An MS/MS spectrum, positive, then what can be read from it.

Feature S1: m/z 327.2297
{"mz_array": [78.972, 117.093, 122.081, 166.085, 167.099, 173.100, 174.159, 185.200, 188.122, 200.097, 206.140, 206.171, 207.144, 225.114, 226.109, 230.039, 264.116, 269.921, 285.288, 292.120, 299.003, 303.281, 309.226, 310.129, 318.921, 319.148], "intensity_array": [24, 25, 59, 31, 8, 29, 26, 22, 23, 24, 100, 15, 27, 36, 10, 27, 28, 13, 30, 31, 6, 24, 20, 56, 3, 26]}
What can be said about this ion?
Low-mass fragments fit 122.081 C4H12NO3+. No formula scored well. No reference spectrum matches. Retention 55 s.

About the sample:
Organism or sample type: Homo sapiens
Mass spectrometer: maXis
Material: skin swab, Face
Treatment: personal products resumed
Clinical group: healthy
Time: week 9
Method: C18 positive ESI, maXis Q-TOF
Title: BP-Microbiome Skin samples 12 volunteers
